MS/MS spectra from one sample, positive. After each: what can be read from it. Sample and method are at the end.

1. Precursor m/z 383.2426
{61.9365, 34%}
{74.0317, 40%}
{81.0693, 53%} <C6H9+>
{95.0485, 34%} <C6H7O+>
{95.0846, 52%} <C7H11+>
{107.0848, 100%} <C8H11+>
{109.1003, 59%} <C8H13+>
{113.0603, 36%} <C6H9O2+>
{133.1005, 68%} <C10H13+>
{135.0794, 36%} <C9H11O+>
{137.0956, 38%} <C9H13O+>
{149.0229, 79%} <C8H5O3+>
{171.1161, 39%} <C13H15+>
{185.1315, 51%} <C14H17+>
{187.1108, 36%} <C13H15O+>
{189.0921, 33%}
{189.1285, 33%}
{254.9888, 33%}
{266.9990, 33%}
{281.1189, 37%}
{281.1505, 40%}
{337.2125, 54%}
{365.2454, 68%}
{369.7100, 38%}
Assignment: Tentative composition C21H35O6+. A better scan would help confirm this. Retention time: 17.8 min.

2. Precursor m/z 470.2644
{72.0805, 12%} <C4H10N+>
{120.0806, 100%} <C8H10N+>
{184.1330, 6%} <C10H18NO2+>
{214.1225, 17%} <C14H16NO+>
{242.1174, 7%} <C15H16NO2+>
{259.1441, 5%} <C15H19N2O2+>
Assignment: Tentative composition C26H36N3O5+. Retention time: 18.0 min.

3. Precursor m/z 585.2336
{390.1806, 6%} <C23H24N3O3+>
{453.1911, 4%} <C27H25N4O3+>
{468.2131, 6%}
{469.2641, 5%}
{479.2444, 12%} <C30H31N4O2+>
{497.2543, 15%} <C30H33N4O3+ loss of C2O4>
{498.2591, 5%}
{505.2229, 36%} <C31H29N4O3+ loss of CH4O4>
{506.2259, 13%}
{513.2504, 16%}
{514.2528, 6%}
{523.2333, 15%} <C31H31N4O4+ loss of CH2O3>
{524.2371, 5%}
{541.2437, 100%} <C31H33N4O5+ loss of CO2>
{542.2468, 35%}
Assignment: Likely formula C32H32N4O7 ([M+H]+, ion C32H33N4O7+). Retention time: 18.4 min.

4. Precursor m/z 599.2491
{125.0958, 4%} <C8H13O+>
{404.1939, 10%}
{423.2167, 4%} <C27H27N4O+>
{477.2311, 19%}
{479.2065, 5%}
{486.2242, 20%} <C28H30N4O4+•>
{495.2386, 8%} <C30H31N4O3+>
{506.2305, 30%} <C31H30N4O3+•>
{509.2571, 11%}
{511.2795, 10%}
{526.2205, 20%} <C32H32NO6+ loss of CH3N3O>
{527.2639, 12%} <C31H35N4O4+ loss of C2O3>
{535.1958, 4%} <C31H27N4O5+ loss of C2H8O2>
{537.2486, 100%} <C32H33N4O4+ loss of CH2O3>
{539.2319, 14%}
{550.2229, 10%}
{555.2597, 76%} <C32H35N4O5+ loss of CO2>
{556.2645, 4%}
{571.2524, 24%} <C32H35N4O6+ loss of CO>
{581.2384, 5%} <C33H33N4O6+ loss of H2O>
{599.2482, 93%} <precursor>
Assignment: Likely formula C33H34N4O7 ([M+H]+, ion C33H35N4O7+). Retention time: 18.4 min.

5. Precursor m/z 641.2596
{467.2031, 4%}
{481.2223, 7%}
{482.2294, 6%}
{483.1992, 8%}
{492.2557, 5%}
{495.2387, 22%} <C30H31N4O3+>
{496.2444, 15%}
{509.2109, 41%}
{510.2203, 12%}
{510.2614, 11%}
{519.2383, 14%} <C32H31N4O3+>
{520.2450, 16%}
{521.2126, 13%}
{522.2206, 4%}
{525.2119, 13%} <C30H29N4O5+>
{526.2114, 4%} <C34H28N3O3+>
{537.2490, 8%} <C32H33N4O4+>
{539.2267, 6%} <C31H31N4O5+>
{554.2520, 100%} <C34H36NO6+ loss of CHN3O2>
{555.2550, 37%}
{556.2579, 6%}
{563.2269, 4%} <C33H31N4O5+ loss of C2H6O3>
{569.2764, 5%}
{581.2390, 13%} <C33H33N4O6+ loss of C2H4O2>
{582.2428, 6%}
Assignment: Likely formula C35H36N4O8 ([M+H]+, ion C35H37N4O8+). A better scan would help confirm this. Retention time: 18.6 min.

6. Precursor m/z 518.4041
{104.1068, 100%} <C5H14NO+>
{132.1018, 27%} <C6H14NO2+>
{518.4046, 30%} <precursor>
Assignment: [M+H]+ of C28H55NO7; a weak lead is LDGCC 18:0, CCCCCCCCCCCCCCCCCC(=O)OCC(O)COC(OCC[N+](C)(C)C)C(=O)[O-] or something close to it. Retention time: 18.6 min.
Possible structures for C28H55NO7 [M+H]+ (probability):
- LDGCC 18:0, CCCCCCCCCCCCCCCCCC(=O)OCC(O)COC(OCC[N+](C)(C)C)C(=O)[O-], p=61%
- something else, p=39%

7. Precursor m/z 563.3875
{105.0695, 8%} <C8H9+>
{119.0853, 16%} <C9H11+>
{121.1012, 8%} <C9H13+>
{123.0800, 11%} <C8H11O+>
{133.1010, 100%} <C10H13+>
{143.0851, 13%} <C11H11+>
{145.1011, 18%} <C11H13+>
{147.0803, 7%} <C10H11O+>
{151.0750, 9%} <C9H11O2+>
{157.1010, 35%} <C12H13+>
{159.1169, 11%} <C12H15+>
{165.0908, 16%} <C10H13O2+>
{169.1008, 8%} <C13H13+>
{171.1167, 22%} <C13H15+>
{173.1324, 40%} <C13H17+>
{183.1165, 17%} <C14H15+>
{185.1327, 9%} <C14H17+>
{195.1168, 10%} <C15H15+>
{197.1324, 10%} <C15H17+>
{199.1478, 8%} <C15H19+>
{203.1432, 14%} <C14H19O+>
{207.1369, 8%} <C13H19O2+>
{209.1322, 35%} <C16H17+>
{211.1474, 8%} <C16H19+>
{221.1312, 8%} <C17H17+>
{221.1521, 12%}
{263.1790, 8%} <C20H23+>
{563.3894, 13%} <precursor>
Assignment: Likely formula C40H50O2 ([M+H]+, ion C40H51O2+). Class: Prenol lipids. Retention time: 18.9 min.

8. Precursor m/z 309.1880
{179.0522, 31%} <C10H11OS+>
{253.1253, 100%} <C14H21O2S+ loss of C4H8>
Assignment: Tentative composition C18H29O2S+. Retention time: 19.1 min.

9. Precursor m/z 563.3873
{105.0698, 7%} <C8H9+>
{119.0854, 15%} <C9H11+>
{131.0853, 8%} <C10H11+>
{133.1011, 100%} <C10H13+>
{143.0857, 12%} <C11H11+>
{145.1012, 18%} <C11H13+>
{147.0805, 7%} <C10H11O+>
{151.0752, 12%} <C9H11O2+>
{157.1012, 40%} <C12H13+>
{159.1170, 12%} <C12H15+>
{165.0909, 19%} <C10H13O2+>
{169.1009, 8%} <C13H13+>
{171.1170, 22%} <C13H15+>
{173.1324, 44%} <C13H17+>
{183.1168, 18%} <C14H15+>
{185.1326, 8%} <C14H17+>
{195.1162, 8%} <C15H15+>
{197.1328, 10%} <C15H17+>
{199.1480, 10%} <C15H19+>
{203.1431, 10%} <C14H19O+>
{207.1363, 8%}
{209.1325, 27%} <C16H17+>
{211.1476, 8%} <C16H19+>
{221.1312, 11%} <C17H17+>
{221.1520, 15%}
{263.1796, 8%} <C20H23+>
{471.3239, 7%} <C33H43O2+ loss of C7H8>
{563.3902, 10%} <precursor>
Assignment: Likely formula C40H50O2 ([M+H]+, ion C40H51O2+). Class: Prenol lipids. Retention time: 19.2 min.

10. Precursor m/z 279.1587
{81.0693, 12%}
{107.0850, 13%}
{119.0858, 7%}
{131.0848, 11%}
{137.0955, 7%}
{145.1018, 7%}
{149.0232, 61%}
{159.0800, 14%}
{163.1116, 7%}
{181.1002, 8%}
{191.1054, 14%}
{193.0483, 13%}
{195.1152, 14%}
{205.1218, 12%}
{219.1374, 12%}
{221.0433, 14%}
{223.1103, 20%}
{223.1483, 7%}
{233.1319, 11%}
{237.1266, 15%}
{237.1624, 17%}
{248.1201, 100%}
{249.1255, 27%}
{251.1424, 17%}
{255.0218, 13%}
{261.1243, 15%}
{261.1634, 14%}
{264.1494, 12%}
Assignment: Likely formula C16H22O4 ([M+H]+, ion C16H23O4+). Retention time: 19.2 min.

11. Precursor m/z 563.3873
{105.0699, 7%} <C8H9+>
{119.0852, 16%} <C9H11+>
{133.1010, 100%} <C10H13+>
{134.1040, 7%}
{143.0853, 12%} <C11H11+>
{145.1009, 18%} <C11H13+>
{147.0802, 8%} <C10H11O+>
{151.0752, 10%} <C9H11O2+>
{157.1010, 34%} <C12H13+>
{159.1166, 11%} <C12H15+>
{165.0907, 21%} <C10H13O2+>
{169.1009, 10%} <C13H13+>
{171.1166, 24%} <C13H15+>
{173.1323, 40%} <C13H17+>
{183.1166, 14%} <C14H15+>
{185.1317, 8%} <C14H17+>
{194.1084, 8%}
{195.1169, 8%} <C15H15+>
{197.1323, 10%} <C15H17+>
{199.1479, 9%} <C15H19+>
{203.1430, 7%} <C14H19O+>
{207.1357, 7%}
{209.1322, 31%} <C16H17+>
{221.1316, 10%} <C17H17+>
{221.1526, 15%} <C14H21O2+>
{263.1788, 9%} <C20H23+>
{471.3249, 7%} <C33H43O2+ loss of C7H8>
{563.3906, 7%} <precursor>
Assignment: Likely formula C40H50O2 ([M+H]+, ion C40H51O2+). Class: Prenol lipids. Retention time: 19.2 min.

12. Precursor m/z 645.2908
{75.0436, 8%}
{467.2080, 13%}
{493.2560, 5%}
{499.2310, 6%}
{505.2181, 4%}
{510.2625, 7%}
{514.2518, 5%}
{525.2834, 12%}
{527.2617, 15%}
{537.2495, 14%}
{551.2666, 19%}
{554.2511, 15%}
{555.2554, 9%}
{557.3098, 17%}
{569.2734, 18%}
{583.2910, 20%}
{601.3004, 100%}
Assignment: Precursor loses CO2 to 601.3004. Fragments with one fitting formula: 75.0436 C3H7O2+. Retention time: 19.3 min.

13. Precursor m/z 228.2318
{57.0698, 1%} <C4H9+>
{71.0853, 1%} <C5H11+>
{74.0600, 1%} <C3H8NO+>
{88.0754, 5%} <C4H10NO+>
{100.1118, 1%} <C6H14N+>
{101.1150, 1%}
{102.0911, 4%} <C5H12NO+>
{116.1071, 1%} <C6H14NO+>
{130.1226, 1%} <C7H16NO+ loss of C7H14>
{210.1685, 1%}
{228.2321, 100%} <precursor>
Assignment: [M+H]+ of C14H29NO; probably Tetradecanamide, CCCCCCCCCCCCCC(N)=O or a near isomer. Class: Fatty Acyls. Retention time: 19.3 min.
Possible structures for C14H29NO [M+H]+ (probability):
- Tetradecanamide, CCCCCCCCCCCCCC(N)=O, p=89%
- something else, p=11%

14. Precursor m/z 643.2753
{411.2176, 12%} <C26H27N4O+>
{425.2323, 32%}
{426.2399, 30%}
{455.2067, 25%}
{456.2127, 10%}
{469.2227, 55%} <C28H29N4O3+>
{470.2292, 29%}
{493.2593, 9%} <C31H33N4O2+>
{496.2046, 20%}
{507.2382, 60%} <C31H31N4O3+>
{508.2423, 16%}
{511.2699, 39%} <C31H35N4O3+>
{512.2755, 32%}
{521.2528, 19%}
{525.2477, 20%}
{527.2294, 11%} <C32H33NO6+•>
{539.2648, 71%} <C32H35N4O4+>
{540.2659, 13%}
{541.2411, 12%} <C28H35N3O8+•>
{555.2581, 19%} <C32H35N4O5+ loss of C3H4O3>
{556.2669, 100%}
{557.2719, 19%}
{565.2432, 58%} <C33H33N4O5+ loss of C2H6O3>
{566.2477, 19%}
{583.2546, 31%} <C33H35N4O6+ loss of C2H4O2>
{584.2534, 9%}
{597.2664, 10%}
{625.2630, 10%} <C35H37N4O7+ loss of H2O>
Assignment: Likely formula C35H38N4O8 ([M+H]+, ion C35H39N4O8+). Class: Tetrapyrroles and derivatives. Retention time: 19.3 min.

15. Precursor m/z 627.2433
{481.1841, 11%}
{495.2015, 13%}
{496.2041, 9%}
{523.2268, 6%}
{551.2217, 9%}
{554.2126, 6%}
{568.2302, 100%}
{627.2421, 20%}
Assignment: Precursor loses C5H8O4 to 495.2015, C6H10O4 to 481.1841. Retention time: 19.4 min.

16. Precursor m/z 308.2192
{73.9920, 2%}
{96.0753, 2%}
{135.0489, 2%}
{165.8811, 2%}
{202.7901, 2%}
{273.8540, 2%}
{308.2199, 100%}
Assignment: Tentative composition C16H31NNaO3+. This ion alone may not settle the call. Retention time: 19.5 min.

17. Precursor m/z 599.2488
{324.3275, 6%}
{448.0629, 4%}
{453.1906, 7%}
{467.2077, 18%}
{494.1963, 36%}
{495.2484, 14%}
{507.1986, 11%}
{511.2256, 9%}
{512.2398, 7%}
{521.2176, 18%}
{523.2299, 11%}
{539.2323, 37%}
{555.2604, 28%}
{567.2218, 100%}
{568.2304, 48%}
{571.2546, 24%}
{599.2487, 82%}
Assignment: Precursor loses CO to 571.2546, CH4O to 567.2218. Retention time: 19.5 min.

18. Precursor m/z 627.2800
{451.2094, 26%}
{475.2483, 6%} <C31H31N4O+>
{481.2219, 6%} <C29H29N4O3+>
{494.2697, 10%}
{496.2430, 8%} <C27H34N3O6+>
{507.2760, 26%} <C34H37NO3+•>
{523.2346, 5%}
{533.2541, 36%} <C33H33N4O3+ loss of C2H6O4>
{538.2560, 55%} <C32H34N4O4+•>
{539.3066, 13%}
{551.2663, 30%}
{565.2805, 25%} <C34H37N4O4+ loss of CH2O3>
{583.2907, 100%} <C34H39N4O5+ loss of CO2>
Assignment: Likely formula C35H38N4O7 ([M+H]+, ion C35H39N4O7+). Retention time: 19.6 min.

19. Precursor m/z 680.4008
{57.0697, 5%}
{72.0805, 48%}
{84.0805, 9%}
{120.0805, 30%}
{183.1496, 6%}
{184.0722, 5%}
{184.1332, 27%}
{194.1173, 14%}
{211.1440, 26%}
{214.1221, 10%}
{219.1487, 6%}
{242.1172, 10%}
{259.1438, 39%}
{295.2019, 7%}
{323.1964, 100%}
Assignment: Fragments with one fitting formula: 120.0805 C8H10N+, 84.0805 C5H10N+, 72.0805 C4H10N+. Commonly read as 120.0805 (phenylalanine immonium), though other structures fit. Retention time: 19.6 min.

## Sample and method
Source given for the study: environmental samples
Mass spectrometer: Q Exactive
Preparation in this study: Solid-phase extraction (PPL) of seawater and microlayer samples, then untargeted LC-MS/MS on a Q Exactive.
This injection: extract: solid-phase extraction (PPL); setting: seaspray mesocosm; material: dissolved organic matter
Project: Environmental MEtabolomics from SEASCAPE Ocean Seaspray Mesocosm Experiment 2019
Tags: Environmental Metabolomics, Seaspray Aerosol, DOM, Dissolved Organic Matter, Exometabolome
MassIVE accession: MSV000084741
